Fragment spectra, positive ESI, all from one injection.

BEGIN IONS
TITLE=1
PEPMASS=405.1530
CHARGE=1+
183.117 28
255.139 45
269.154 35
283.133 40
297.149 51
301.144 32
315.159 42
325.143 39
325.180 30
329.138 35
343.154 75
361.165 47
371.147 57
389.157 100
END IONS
Likely calcium adduct ion: CaC15H29N2O8+. Estimated probability 0.68. Elutes at 6.0 min.

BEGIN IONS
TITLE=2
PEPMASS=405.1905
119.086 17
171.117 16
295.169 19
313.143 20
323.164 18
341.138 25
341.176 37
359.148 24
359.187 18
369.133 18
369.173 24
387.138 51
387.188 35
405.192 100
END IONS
C22H29O7+; most likely C22H28O7 as [M+H]+. No structure assigned. Estimated probability 0.81. Elutes at 6.1 min.
Peaks: m/z 405.192 precursor; m/z 341.176 C21H25O4+ (CH2O2 + H2O lost); m/z 341.138 C20H21O5+ (C2H8O2 lost); m/z 323.164 C21H23O3+ (CH6O4 lost); m/z 313.143 C19H21O4+ (C3H8O3 lost); m/z 295.169 C20H23O2+; m/z 171.117 C13H15+; m/z 119.086 C9H11+

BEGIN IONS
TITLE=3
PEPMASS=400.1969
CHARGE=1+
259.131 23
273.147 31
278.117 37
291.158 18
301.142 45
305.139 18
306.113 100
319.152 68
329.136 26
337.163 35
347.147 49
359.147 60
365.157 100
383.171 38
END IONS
The ion is C19H30NO8+. This scan alone may not settle the call. Elutes at 6.0 min.

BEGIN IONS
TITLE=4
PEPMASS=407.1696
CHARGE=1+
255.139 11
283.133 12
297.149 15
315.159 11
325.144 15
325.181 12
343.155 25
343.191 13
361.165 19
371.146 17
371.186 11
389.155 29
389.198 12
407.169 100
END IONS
C21H27O8+; most likely C21H26O8 as [M+H]+. No structure assigned. Estimated probability 0.83. Elutes at 6.2 min.
Peaks: m/z 407.169 precursor; m/z 361.165 C20H25O6+ (CH2O2 lost); m/z 343.155 C20H23O5+ (CH2O2 + H2O lost); m/z 325.144 C20H21O4+ (CH6O4 lost); m/z 315.159 C19H23O4+ (C2H4O4 lost); m/z 297.149 C19H21O3+; m/z 283.133 C18H19O3+; m/z 255.139 C17H19O2+

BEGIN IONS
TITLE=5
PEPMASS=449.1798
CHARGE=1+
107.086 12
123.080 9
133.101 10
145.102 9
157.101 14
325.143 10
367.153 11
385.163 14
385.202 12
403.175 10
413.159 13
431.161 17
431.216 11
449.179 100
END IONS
Best ion formula, uncertain: C23H29O9+. This scan alone may not settle the call. Estimated probability 0.84. Elutes at 6.2 min.
Peaks: m/z 449.179 precursor; m/z 413.159 C23H25O7+ (2 H2O lost); m/z 403.175 C22H27O7+ (CH2O2 lost); m/z 325.143 C20H21O4+; m/z 157.101 C12H13+; m/z 145.102 C11H13+; m/z 133.101 C10H13+; m/z 123.080 C8H11O+; m/z 107.086 C8H11+

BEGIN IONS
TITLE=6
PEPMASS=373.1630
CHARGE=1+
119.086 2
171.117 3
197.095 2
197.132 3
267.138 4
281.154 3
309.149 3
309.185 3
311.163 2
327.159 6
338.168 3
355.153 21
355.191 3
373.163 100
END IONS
Best ion formula, uncertain: C19H26NaO6+. This scan alone may not settle the call. Estimated probability 0.82. Elutes at 6.2 min.
Peaks: m/z 373.163 precursor; m/z 355.153 C19H24NaO5+ (H2O lost); m/z 281.154 C19H21O2+ (H5NaO4 lost); m/z 267.138 C18H19O2+; m/z 197.132 C15H17+; m/z 197.095 C14H13O+; m/z 171.117 C13H15+; m/z 119.086 C9H11+

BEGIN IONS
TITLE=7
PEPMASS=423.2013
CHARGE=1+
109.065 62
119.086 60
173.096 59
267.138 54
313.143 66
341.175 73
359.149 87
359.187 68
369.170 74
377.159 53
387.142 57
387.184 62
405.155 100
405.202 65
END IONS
The ion is C22H31O8+. This ion alone may not settle the call. Estimated probability 0.97. Elutes at 6.1 min.
Peaks: m/z 377.159 C20H25O7+ (C2H6O lost); m/z 369.170 C22H25O5+ (3 H2O lost); m/z 359.149 C20H23O6+ (C2H8O2 lost); m/z 341.175 C21H25O4+ (CH6O4 lost); m/z 313.143 C19H21O4+; m/z 173.096 C12H13O+; m/z 119.086 C9H11+; m/z 109.065 C7H9O+

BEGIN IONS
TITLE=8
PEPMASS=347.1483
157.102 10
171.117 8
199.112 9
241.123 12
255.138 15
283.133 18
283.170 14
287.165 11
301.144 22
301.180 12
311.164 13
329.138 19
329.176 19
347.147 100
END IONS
C19H23O6+; most likely C19H22O6 as [M+H]+. No structure assigned. Estimated probability 0.78. Elutes at 6.3 min.
Structure candidates for C19H22O6 [M+H]+, most likely first: Gibberellic acid, C=C1CC23CC1(O)CCC2C12C=CC(O)C(C)(C(=O)O1)C2C3C(=O)O 0.17; Ponalactone A, CC(C)C1OC(=O)C=C2C1=CC1OC(=O)C3(C)C(O)C4OC4C2(C)C13 0.06; other 0.77
Peaks: m/z 347.147 precursor; m/z 329.138 C19H21O5+ (H2O lost); m/z 301.144 C18H21O4+ (CH2O2 lost); m/z 283.133 C18H19O3+ (CH2O2 + H2O lost); m/z 255.138 C17H19O2+ (C2H4O4 lost); m/z 241.123 C16H17O2+; m/z 199.112 C14H15O+; m/z 171.117 C13H15+; m/z 157.102 C12H13+

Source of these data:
Source given for the study: environmental samples
Instrument: Q Exactive
Study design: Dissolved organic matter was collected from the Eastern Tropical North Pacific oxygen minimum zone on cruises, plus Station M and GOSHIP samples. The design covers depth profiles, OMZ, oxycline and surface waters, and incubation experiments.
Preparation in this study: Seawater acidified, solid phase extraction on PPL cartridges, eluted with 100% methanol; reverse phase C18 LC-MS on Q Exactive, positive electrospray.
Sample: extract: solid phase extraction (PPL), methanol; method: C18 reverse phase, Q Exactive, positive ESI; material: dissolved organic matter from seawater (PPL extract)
Data set: Lab ETNP 2017 and 2018
MassIVE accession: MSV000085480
